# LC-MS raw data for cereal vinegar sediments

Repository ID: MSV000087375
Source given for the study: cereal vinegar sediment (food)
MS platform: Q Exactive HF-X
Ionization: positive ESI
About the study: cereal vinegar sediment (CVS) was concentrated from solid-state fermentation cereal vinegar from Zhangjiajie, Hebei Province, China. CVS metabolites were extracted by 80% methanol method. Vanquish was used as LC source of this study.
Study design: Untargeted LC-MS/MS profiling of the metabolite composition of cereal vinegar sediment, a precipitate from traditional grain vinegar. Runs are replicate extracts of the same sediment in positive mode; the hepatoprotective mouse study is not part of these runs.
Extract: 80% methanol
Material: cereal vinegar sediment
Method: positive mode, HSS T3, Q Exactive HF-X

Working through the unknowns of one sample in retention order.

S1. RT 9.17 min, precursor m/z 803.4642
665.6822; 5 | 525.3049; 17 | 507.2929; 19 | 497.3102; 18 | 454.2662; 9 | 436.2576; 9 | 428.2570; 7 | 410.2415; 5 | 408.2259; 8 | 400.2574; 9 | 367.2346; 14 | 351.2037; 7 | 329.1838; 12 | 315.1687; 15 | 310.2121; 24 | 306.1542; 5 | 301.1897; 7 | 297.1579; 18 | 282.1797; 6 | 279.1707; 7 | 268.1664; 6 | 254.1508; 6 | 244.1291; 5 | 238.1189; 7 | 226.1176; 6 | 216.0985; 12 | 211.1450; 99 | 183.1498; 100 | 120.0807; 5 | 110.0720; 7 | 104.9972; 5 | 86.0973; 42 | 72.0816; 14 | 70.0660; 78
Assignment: Ion formula probably C39H63N8O10+.
Peak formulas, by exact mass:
70.0660: C4H8N+
72.0816: C4H10N+
86.0973: C5H12N+
110.0720: C5H8N3+
120.0807: C8H10N+
183.1498: C10H19N2O+
211.1450: C11H19N2O2+
216.0985: C8H14N3O4+
238.1189: C11H16N3O3+
254.1508: C12H20N3O3+
268.1664: C13H22N3O3+
279.1707: C15H23N2O3+
301.1897: C14H21N8+
306.1542: C9H20N7O5+
454.2662: C20H40NO10+
507.2929: C23H43N2O10+
525.3049: C24H41N6O7+

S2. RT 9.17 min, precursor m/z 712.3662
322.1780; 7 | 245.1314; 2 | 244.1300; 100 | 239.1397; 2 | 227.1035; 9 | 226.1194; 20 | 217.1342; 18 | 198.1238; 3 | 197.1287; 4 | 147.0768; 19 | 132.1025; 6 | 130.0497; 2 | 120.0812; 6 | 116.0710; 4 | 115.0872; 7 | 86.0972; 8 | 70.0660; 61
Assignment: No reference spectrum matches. No confident formula. By mass alone: 147.0768 C5H11N2O3+, 132.1025 C6H14NO2+, 120.0812 C8H10N+, 115.0872 C5H11N2O+, 86.0972 C5H12N+, 70.0660 C4H8N+. Commonly read as 70.0660 (proline immonium), though other structures fit.

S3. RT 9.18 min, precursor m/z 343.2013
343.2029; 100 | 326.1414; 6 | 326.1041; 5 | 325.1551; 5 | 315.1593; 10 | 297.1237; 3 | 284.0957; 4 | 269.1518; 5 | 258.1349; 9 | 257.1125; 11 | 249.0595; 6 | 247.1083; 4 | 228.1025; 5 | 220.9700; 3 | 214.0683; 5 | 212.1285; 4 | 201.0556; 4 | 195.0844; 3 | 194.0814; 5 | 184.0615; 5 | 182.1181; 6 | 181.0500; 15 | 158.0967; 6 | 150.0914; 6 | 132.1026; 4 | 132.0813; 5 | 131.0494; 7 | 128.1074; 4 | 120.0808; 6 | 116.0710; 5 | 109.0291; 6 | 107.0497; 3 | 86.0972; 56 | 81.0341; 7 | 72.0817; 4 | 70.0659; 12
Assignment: Ion formula probably C20H27N2O3+.
Peak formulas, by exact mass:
70.0659: C4H8N+
72.0817: C4H10N+
81.0341: C5H5O+
86.0972: C5H12N+
107.0497: C7H7O+
109.0291: C6H5O2+
116.0710: C5H10NO2+
120.0808: C8H10N+
128.1074: C7H14NO+
131.0494: C9H7O+
132.0813: C9H10N+
132.1026: C6H14NO2+
150.0914: C9H12NO+
158.0967: C11H12N+
182.1181: C10H16NO2+
194.0814: C10H12NO3+
201.0556: C12H9O3+
212.1285: C11H18NO3+
228.1025: C14H14NO2+
247.1083: C13H15N2O3+ (loss of C7H12)
343.2029: precursor

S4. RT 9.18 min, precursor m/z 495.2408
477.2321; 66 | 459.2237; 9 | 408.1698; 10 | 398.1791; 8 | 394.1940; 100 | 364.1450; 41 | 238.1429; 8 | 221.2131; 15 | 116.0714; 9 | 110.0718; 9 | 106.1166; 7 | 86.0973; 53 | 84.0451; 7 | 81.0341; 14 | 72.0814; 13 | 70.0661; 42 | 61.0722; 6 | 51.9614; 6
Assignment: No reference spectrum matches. No confident formula. Precursor loses H2O to 477.2321. By mass alone: 116.0714 C5H10NO2+, 110.0718 C5H8N3+, 86.0973 C5H12N+, 84.0451 C4H6NO+, 81.0341 C5H5O+, 72.0814 C4H10N+. Commonly read as 86.0973 (leucine or isoleucine immonium), though other structures fit.

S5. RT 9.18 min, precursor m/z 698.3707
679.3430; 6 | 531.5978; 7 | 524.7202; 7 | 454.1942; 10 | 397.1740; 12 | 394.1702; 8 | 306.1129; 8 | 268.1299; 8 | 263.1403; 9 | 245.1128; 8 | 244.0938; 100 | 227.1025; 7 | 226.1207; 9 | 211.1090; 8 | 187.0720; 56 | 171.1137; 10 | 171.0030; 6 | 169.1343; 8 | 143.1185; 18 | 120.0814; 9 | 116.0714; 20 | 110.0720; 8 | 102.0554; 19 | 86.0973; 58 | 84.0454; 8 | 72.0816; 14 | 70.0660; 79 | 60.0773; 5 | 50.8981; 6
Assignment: Ion C31H52N7O11+, likely [M+H]+ of C31H51N7O11; structure open.
Peak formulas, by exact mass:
70.0660: C4H8N+
72.0816: C4H10N+
84.0454: C4H6NO+
86.0973: C5H12N+
102.0554: C4H8NO2+
110.0720: C5H8N3+
116.0714: C5H10NO2+
120.0814: C8H10N+
143.1185: C7H15N2O+
169.1343: C9H17N2O+
171.1137: C8H15N2O2+
187.0720: C7H11N2O4+
211.1090: C10H15N2O3+
244.0938: C9H14N3O5+
263.1403: C14H19N2O3+
268.1299: C12H18N3O4+
394.1702: C12H24N7O8+
397.1740: C17H25N4O7+
454.1942: C19H28N5O8+

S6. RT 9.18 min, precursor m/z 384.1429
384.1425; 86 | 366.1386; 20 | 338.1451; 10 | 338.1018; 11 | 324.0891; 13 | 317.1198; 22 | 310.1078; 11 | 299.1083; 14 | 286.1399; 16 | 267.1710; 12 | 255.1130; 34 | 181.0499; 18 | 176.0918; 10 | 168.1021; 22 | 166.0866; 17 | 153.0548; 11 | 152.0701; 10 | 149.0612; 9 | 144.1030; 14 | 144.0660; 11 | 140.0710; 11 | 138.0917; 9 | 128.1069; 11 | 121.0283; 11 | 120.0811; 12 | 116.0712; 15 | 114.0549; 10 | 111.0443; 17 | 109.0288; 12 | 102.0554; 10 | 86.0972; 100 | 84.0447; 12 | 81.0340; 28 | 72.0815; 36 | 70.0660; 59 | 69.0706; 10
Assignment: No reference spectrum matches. Tentative formulas, best first: C21H22NO6+ (81% of fragment height). Precursor loses C2H6O to 338.1018. By mass alone: 144.1030 C7H14NO2+, 144.0660 C6H10NO3+, 140.0710 C7H10NO2+, 138.0917 C8H12NO+, 120.0811 C8H10N+, 116.0712 C5H10NO2+, 114.0549 C5H8NO2+, 111.0443 C6H7O2+, 109.0288 C6H5O2+, 102.0554 C4H8NO2+, 86.0972 C5H12N+, 84.0447 C4H6NO+, 81.0340 C5H5O+, 72.0815 C4H10N+, 70.0660 C4H8N+, 69.0706 C5H9+. Commonly read as 86.0972 (leucine or isoleucine immonium), 70.0660 (proline immonium), though other structures fit.

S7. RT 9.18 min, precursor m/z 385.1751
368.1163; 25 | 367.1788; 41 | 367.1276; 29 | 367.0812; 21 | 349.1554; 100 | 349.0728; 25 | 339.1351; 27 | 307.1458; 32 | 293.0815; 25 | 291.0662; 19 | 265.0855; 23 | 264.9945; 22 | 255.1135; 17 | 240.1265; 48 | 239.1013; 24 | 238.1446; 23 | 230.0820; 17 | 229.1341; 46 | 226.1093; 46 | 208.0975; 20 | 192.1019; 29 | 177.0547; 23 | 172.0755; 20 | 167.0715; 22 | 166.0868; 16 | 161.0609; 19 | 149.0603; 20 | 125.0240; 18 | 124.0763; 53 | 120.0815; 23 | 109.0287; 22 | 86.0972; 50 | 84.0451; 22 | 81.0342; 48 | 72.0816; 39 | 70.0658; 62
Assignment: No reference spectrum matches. Tentative formulas, best first: C21H25N2O5+ (69% of fragment height). Precursor loses 2 H2O to 349.1554, C2H6O to 339.1351. By mass alone: 167.0715 C9H11O3+, 125.0240 C6H5O3+, 124.0763 C7H10NO+, 120.0815 C8H10N+, 109.0287 C6H5O2+, 86.0972 C5H12N+, 84.0451 C4H6NO+, 81.0342 C5H5O+, 72.0816 C4H10N+, 70.0658 C4H8N+. Commonly read as 120.0815 (phenylalanine immonium), 86.0972 (leucine or isoleucine immonium), 84.0451 (glutamate or glutamine fragment), though other structures fit.

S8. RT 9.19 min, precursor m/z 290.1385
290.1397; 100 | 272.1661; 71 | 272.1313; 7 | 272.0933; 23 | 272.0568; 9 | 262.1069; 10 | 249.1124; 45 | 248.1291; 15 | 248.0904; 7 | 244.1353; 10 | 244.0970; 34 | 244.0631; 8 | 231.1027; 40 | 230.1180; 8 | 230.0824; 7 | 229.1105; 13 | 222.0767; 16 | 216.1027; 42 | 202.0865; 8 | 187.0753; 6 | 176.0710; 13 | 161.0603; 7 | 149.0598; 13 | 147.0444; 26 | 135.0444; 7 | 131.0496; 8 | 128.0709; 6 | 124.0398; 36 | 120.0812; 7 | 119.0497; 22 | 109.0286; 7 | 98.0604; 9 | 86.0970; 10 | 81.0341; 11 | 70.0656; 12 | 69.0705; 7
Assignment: Ion formula C16H20NO4+; adduct and structure open.
Peak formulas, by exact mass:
69.0705: C5H9+
70.0656: C4H8N+
81.0341: C5H5O+
86.0970: C5H12N+
98.0604: C5H8NO+
109.0286: C6H5O2+
119.0497: C8H7O+
120.0812: C8H10N+
124.0398: C6H6NO2+
128.0709: C6H10NO2+
131.0496: C9H7O+
135.0444: C8H7O2+
147.0444: C9H7O2+
149.0598: C9H9O2+
161.0603: C10H9O2+
176.0710: C10H10NO2+
187.0753: C12H11O2+
202.0865: C12H12NO2+ (loss of C4H8O2)
216.1027: C13H14NO2+ (loss of C3H6O2)
222.0767: C11H12NO4+ (loss of C5H8)
229.1105: C14H15NO2+•
230.0824: C13H12NO3+ (loss of C3H8O)
230.1180: C14H16NO2+ (loss of C2H4O2)
231.1027: C14H15O3+ (loss of C2H5NO)
244.0970: C14H14NO3+ (loss of C2H6O)
244.1353: C15H18NO2+ (loss of CH2O2)
248.1291: C14H18NO3+ (loss of C2H2O)
249.1124: C14H17O4+ (loss of C2H3N)
290.1397: precursor

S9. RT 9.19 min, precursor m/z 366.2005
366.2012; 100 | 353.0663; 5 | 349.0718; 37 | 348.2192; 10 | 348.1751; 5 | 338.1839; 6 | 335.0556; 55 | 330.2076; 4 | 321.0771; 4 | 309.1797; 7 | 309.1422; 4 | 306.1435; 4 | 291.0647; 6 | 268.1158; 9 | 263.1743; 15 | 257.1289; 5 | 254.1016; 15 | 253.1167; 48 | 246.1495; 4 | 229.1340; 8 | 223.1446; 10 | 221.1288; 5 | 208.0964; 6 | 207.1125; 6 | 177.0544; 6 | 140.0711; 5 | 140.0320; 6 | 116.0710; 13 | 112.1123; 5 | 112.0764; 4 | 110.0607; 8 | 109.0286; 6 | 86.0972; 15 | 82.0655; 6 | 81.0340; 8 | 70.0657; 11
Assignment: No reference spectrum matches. No confident formula. By mass alone: 140.0711 C7H10NO2+, 116.0710 C5H10NO2+, 112.1123 C7H14N+, 112.0764 C6H10NO+, 110.0607 C6H8NO+, 109.0286 C6H5O2+, 86.0972 C5H12N+, 82.0655 C5H8N+, 81.0340 C5H5O+, 70.0657 C4H8N+. Commonly read as 86.0972 (leucine or isoleucine immonium), 70.0657 (proline immonium), though other structures fit.

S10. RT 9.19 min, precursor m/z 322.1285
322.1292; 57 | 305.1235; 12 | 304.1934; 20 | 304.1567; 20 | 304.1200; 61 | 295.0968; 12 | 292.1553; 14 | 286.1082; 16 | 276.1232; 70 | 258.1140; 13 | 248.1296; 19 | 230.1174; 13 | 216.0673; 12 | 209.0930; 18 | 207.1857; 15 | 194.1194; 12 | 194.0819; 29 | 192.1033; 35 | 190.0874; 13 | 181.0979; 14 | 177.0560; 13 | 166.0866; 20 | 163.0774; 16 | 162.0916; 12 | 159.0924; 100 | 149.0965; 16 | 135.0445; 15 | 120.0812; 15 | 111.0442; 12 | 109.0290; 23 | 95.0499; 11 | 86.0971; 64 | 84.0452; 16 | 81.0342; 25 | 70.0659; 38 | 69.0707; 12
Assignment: Ion C16H20NO6+, likely [M+H]+ of C16H19NO6; structure open.
Peak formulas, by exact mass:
69.0707: C5H9+
70.0659: C4H8N+
81.0342: C5H5O+
84.0452: C4H6NO+
86.0971: C5H12N+
95.0499: C6H7O+
109.0290: C6H5O2+
111.0442: C6H7O2+
120.0812: C8H10N+
135.0445: C8H7O2+
149.0965: C10H13O+
162.0916: C10H12NO+
166.0866: C9H12NO2+
177.0560: C10H9O3+
190.0874: C11H12NO2+
192.1033: C11H14NO2+
194.0819: C10H12NO3+
194.1194: C11H16NO2+
216.0673: C12H10NO3+
248.1296: C14H18NO3+ (loss of C2H2O3)
258.1140: C15H16NO3+ (loss of CH2O2 + H2O)
286.1082: C16H16NO4+ (loss of 2 H2O)
304.1200: C16H18NO5+ (loss of H2O)
322.1292: precursor

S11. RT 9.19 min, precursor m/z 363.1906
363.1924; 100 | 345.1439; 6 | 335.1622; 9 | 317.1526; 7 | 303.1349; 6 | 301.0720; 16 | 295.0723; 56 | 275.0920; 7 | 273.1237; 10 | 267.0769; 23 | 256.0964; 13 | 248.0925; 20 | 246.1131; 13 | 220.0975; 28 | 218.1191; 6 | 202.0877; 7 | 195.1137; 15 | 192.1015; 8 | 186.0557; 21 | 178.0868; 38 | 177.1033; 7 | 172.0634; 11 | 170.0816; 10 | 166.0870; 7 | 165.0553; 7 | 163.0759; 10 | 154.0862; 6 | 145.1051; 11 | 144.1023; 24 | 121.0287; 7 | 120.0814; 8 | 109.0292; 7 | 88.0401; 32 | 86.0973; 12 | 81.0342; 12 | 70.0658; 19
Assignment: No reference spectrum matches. No confident formula. Precursor loses C2H4 to 335.1622. By mass alone: 170.0816 C8H12NO3+, 144.1023 C7H14NO2+, 120.0814 C8H10N+, 109.0292 C6H5O2+, 88.0401 C3H6NO2+, 86.0973 C5H12N+, 81.0342 C5H5O+, 70.0658 C4H8N+. Commonly read as 86.0973 (leucine or isoleucine immonium), 70.0658 (proline immonium), though other structures fit.

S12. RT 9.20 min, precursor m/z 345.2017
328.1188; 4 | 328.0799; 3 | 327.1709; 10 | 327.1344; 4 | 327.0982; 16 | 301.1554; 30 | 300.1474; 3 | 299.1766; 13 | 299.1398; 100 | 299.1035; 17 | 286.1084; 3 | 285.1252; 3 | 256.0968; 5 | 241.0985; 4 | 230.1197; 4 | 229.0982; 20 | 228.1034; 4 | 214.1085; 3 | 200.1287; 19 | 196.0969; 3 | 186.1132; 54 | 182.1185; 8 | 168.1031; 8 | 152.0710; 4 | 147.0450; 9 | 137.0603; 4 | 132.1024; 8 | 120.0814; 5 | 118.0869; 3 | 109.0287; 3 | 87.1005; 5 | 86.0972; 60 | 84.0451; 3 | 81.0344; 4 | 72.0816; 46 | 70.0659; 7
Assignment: Ion C16H29N2O6+, likely [M+H]+ of C16H28N2O6; structure open. Class: Carboxylic acids and derivatives. A better scan would help confirm this.
Peak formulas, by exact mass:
70.0659: C4H8N+
72.0816: C4H10N+
81.0344: C5H5O+
86.0972: C5H12N+
120.0814: C8H10N+
132.1024: C6H14NO2+
137.0603: C8H9O2+
147.0450: C9H7O2+
152.0710: C8H10NO2+
168.1031: C9H14NO2+
182.1185: C10H16NO2+
186.1132: C9H16NO3+
200.1287: C10H18NO3+
229.0982: C13H13N2O2+

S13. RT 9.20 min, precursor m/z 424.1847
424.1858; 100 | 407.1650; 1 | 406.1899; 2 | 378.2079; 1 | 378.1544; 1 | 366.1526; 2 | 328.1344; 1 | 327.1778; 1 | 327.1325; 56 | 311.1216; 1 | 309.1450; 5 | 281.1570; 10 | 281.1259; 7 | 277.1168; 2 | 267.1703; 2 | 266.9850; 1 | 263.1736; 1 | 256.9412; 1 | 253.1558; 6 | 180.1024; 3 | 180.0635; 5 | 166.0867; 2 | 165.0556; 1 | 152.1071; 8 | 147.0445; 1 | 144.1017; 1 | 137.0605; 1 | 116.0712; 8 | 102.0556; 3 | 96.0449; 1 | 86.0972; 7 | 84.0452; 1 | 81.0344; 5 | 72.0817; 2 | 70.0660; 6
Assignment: Ion C21H27N3NaO5+, likely [M+Na]+ of C21H27N3O5; structure open. This ion alone may not settle the call.
Peak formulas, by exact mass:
70.0660: C4H8N+
81.0344: C5H5O+
86.0972: C5H12N+
102.0556: C4H8NO2+
116.0712: C5H10NO2+
152.1071: C9H14NO+
180.0635: C7H11NNaO3+
180.1024: C10H14NO2+
253.1558: C13H21N2O3+
309.1450: C15H21N2O5+
327.1325: C16H20N2NaO4+ (loss of C5H7NO)
424.1858: precursor

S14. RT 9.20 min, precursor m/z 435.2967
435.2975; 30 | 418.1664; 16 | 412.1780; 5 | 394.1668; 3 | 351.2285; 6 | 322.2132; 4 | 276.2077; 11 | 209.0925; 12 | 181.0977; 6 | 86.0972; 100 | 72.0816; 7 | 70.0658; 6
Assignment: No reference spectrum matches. Tentative formulas, best first: C23H39N4O4+ (73% of fragment height). By mass alone: 86.0972 C5H12N+, 72.0816 C4H10N+, 70.0658 C4H8N+. Commonly read as 86.0972 (leucine or isoleucine immonium), though other structures fit.

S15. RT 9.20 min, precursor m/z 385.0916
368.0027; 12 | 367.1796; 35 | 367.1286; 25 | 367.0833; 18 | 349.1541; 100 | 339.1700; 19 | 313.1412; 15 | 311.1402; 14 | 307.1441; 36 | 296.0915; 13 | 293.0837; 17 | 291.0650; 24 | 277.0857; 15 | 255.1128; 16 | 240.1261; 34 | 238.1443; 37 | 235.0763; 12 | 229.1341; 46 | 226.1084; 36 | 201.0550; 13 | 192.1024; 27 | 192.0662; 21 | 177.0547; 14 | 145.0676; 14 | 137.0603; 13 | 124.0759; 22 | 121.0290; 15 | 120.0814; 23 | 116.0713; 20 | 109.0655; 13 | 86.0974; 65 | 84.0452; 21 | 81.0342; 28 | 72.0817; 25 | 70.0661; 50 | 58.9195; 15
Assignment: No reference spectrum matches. No confident formula. Precursor loses H2O to 367.0833. By mass alone: 124.0759 C7H10NO+, 120.0814 C8H10N+, 116.0713 C5H10NO2+, 109.0655 C7H9O+, 86.0974 C5H12N+, 84.0452 C4H6NO+, 81.0342 C5H5O+. Commonly read as 120.0814 (phenylalanine immonium), 86.0974 (leucine or isoleucine immonium), 84.0452 (glutamate or glutamine fragment), though other structures fit.
